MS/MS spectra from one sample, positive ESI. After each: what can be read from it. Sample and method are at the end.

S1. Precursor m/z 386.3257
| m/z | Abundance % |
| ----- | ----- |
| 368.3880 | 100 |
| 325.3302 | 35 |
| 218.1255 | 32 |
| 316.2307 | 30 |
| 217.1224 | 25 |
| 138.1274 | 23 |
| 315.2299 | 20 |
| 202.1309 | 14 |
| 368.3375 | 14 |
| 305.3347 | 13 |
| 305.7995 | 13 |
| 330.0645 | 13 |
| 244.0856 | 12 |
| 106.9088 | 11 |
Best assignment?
Tentative composition C22H44NO4+. A better scan would help confirm this. Observed at 29.4 min.

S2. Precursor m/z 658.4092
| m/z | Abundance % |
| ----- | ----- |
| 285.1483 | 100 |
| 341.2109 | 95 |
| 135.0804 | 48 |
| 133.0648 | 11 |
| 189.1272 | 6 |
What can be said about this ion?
C41H56NO6+; most likely C41H52O6 as [M+NH4]+. No structure assigned. Observed at 29.5 min.
Assigned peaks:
  133.0648: C9H9O+
  135.0804: C9H11O+
  189.1272: C13H17O+
  285.1483: C18H21O3+
  341.2109: C22H29O3+
Chance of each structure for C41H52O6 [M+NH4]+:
  CC(C)(C)c1ccc(OCC(O)COc2ccc(C(C)(C)c3ccc(OCC(O)COc4ccc(C(C)(C)C)cc4)cc3)cc2)cc1 (in silico), p=0.22
  something else, p=0.78

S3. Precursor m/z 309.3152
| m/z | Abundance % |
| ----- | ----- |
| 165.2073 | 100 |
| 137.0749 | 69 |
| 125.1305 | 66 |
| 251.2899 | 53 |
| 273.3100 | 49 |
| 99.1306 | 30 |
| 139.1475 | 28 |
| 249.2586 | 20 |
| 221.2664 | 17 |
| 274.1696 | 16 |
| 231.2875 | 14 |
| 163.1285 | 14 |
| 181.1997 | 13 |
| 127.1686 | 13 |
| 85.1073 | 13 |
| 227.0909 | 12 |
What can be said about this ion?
The ion is C21H41O+. A better scan would help confirm this. Much of the strong signal is not assigned to this ion. Observed at 29.7 min.

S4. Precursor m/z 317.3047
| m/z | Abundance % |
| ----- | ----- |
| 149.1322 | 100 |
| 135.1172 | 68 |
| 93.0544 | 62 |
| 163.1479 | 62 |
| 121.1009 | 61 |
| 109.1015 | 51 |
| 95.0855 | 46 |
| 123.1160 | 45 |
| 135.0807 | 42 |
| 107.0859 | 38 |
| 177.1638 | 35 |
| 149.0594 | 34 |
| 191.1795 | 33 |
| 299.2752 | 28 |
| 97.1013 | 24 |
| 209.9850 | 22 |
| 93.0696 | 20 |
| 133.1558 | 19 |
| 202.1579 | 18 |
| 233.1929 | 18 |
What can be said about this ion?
Tentative composition C19H41O3+. A better scan would help confirm this. Observed at 29.9 min.
Assigned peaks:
  93.0544: C3H9O3+
  93.0696: C7H9+
  95.0855: C7H11+
  97.1013: C7H13+
  107.0859: C8H11+
  109.1015: C8H13+
  121.1009: C9H13+
  123.1160: C9H15+
  135.1172: C10H15+
  149.1322: C11H17+
  163.1479: C12H19+

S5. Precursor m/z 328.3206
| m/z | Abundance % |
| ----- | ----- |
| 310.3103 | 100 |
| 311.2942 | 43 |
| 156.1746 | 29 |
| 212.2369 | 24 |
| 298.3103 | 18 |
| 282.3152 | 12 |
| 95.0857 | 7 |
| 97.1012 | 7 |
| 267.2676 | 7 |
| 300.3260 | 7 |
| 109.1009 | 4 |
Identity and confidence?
[M+H]+ of C20H41NO2; a weak lead is NAE 18:0, CCCCCCCCCCCCCCCCCC(=O)NCCO or something close to it. Observed at 29.5 min.
Assigned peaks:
  95.0857: C7H11+
  97.1012: C7H13+
  109.1009: C8H13+
  156.1746: C10H22N+
  212.2369: C14H30N+
  267.2676: C18H35O+ (loss of C2H7NO)
  282.3152: C19H40N+ (loss of CH2O2)
  298.3103: C19H40NO+ (loss of CH2O)
  300.3260: C19H42NO+ (loss of CO)
  310.3103: C20H40NO+ (loss of H2O)
  311.2942: C20H39O2+ (loss of NH3)
Chance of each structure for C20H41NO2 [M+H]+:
  NAE 18:0, CCCCCCCCCCCCCCCCCC(=O)NCCO, p=0.60
  something else, p=0.40

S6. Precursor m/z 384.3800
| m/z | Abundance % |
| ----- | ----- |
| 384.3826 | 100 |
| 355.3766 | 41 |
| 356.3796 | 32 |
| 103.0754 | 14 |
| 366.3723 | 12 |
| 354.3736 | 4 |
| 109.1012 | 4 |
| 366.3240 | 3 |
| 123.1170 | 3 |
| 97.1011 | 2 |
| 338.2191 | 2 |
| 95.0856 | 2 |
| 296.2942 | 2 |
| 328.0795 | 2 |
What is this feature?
Tentative composition C24H50NO2+. Observed at 29.5 min.

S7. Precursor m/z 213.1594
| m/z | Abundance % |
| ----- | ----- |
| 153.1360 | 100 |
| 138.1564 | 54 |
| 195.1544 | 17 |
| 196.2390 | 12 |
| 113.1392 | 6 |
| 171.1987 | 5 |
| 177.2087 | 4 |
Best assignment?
Tentative composition C11H21N2O2+. Much of the strong signal is not assigned to this ion. Observed at 29.7 min.

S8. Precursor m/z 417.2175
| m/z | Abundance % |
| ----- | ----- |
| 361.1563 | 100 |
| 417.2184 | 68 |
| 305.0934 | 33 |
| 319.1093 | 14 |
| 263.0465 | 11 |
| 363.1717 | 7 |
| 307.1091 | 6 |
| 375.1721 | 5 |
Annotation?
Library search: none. Ranked ion formulas (unconfirmed): C24H34O4P+ (score 0.23, explains 90%); C26H29N2O3+ (score 0.10, explains 87%). Neutral losses: C4H8 to 361.1563. Observed at 30.1 min.

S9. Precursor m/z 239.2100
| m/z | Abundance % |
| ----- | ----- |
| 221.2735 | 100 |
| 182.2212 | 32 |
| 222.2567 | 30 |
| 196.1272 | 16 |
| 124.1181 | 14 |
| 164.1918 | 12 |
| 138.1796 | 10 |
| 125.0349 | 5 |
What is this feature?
The ion is C14H27N2O+. A better scan would help confirm this. Much of the strong signal is not assigned to this ion. Observed at 29.4 min.

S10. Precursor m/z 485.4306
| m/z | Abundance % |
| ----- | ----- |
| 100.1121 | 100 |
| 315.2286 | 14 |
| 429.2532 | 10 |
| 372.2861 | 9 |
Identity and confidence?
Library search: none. Ranked ion formulas (unconfirmed): C28H57N2O4+ (score 0.70, explains 61%). If right, neutral C28H56N2O4, [M+H]+. If C28H57N2O4+: fragment formulas: 315.2286 C16H31N2O4+, 100.1121 C6H14N+. Observed at 29.5 min.

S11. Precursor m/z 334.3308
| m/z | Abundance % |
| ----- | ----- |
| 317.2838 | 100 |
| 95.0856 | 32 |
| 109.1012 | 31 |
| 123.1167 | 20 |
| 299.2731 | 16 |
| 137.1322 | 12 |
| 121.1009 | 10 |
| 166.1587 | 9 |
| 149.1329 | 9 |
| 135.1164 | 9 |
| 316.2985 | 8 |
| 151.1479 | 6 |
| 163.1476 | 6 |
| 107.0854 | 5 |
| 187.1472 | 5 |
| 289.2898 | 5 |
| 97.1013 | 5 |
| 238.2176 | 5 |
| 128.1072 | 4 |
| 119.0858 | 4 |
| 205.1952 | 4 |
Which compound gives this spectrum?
Tentative composition C19H44NO3+. Another ion of the same compound would help confirm this. Observed at 30.0 min.

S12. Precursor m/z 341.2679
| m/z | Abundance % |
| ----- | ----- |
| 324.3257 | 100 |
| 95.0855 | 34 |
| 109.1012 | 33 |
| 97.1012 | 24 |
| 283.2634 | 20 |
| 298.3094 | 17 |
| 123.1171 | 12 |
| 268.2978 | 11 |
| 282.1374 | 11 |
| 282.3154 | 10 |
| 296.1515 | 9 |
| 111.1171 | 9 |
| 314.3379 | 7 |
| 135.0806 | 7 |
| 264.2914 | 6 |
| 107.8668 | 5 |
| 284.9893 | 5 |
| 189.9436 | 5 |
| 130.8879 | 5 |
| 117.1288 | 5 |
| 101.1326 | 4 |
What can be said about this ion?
Tentative composition C20H37O4+. This spectrum alone may not be enough to confirm it. Observed at 29.4 min.

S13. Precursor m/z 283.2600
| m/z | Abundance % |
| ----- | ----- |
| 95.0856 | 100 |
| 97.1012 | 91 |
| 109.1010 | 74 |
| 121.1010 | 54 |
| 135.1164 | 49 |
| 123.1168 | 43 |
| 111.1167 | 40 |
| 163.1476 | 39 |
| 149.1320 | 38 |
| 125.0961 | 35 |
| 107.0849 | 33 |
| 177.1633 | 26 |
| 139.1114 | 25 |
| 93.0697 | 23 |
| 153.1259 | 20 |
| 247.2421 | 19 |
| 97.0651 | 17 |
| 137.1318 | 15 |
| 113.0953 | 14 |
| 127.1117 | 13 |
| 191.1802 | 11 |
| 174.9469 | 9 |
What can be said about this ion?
C18H35O2+; most likely C18H34O2 as [M+H]+. No structure assigned. Observed at 29.3 min.
Assigned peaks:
  93.0697: C7H9+
  95.0856: C7H11+
  97.0651: C6H9O+
  97.1012: C7H13+
  107.0849: C8H11+
  109.1010: C8H13+
  111.1167: C8H15+
  113.0953: C7H13O+
  121.1010: C9H13+
  123.1168: C9H15+
  125.0961: C8H13O+
  127.1117: C8H15O+
  135.1164: C10H15+
  137.1318: C10H17+
  139.1114: C9H15O+
  149.1320: C11H17+
  247.2421: C18H31+ (loss of 2 H2O)

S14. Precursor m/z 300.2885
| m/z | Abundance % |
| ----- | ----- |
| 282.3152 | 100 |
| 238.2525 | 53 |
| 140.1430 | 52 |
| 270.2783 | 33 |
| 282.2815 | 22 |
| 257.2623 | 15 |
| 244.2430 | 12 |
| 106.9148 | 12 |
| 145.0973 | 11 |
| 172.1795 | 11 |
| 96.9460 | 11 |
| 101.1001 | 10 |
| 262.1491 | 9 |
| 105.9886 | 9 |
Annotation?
Tentative composition C18H38NO2+. Observed at 29.3 min.

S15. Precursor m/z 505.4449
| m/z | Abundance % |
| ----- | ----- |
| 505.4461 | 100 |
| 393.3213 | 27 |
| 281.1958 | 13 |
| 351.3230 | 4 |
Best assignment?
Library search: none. Ranked ion formulas (unconfirmed): C29H61O6+ (score 0.53, explains 74%). If right, neutral C29H60O6, [M+H]+. If C29H61O6+: peaks explained: 393.3213 C21H45O6+, 281.1958 C13H29O6+. Observed at 29.5 min.

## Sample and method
Organism: Homo sapiens
MS platform: LTQ Orbitrap Velos
Preparation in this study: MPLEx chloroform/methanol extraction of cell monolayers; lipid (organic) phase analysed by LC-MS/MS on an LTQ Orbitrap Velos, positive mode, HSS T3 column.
Treatment: mock infection
Method: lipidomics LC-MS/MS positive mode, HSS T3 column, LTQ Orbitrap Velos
Time: 0 h
Material: primary human airway epithelial cells
Title: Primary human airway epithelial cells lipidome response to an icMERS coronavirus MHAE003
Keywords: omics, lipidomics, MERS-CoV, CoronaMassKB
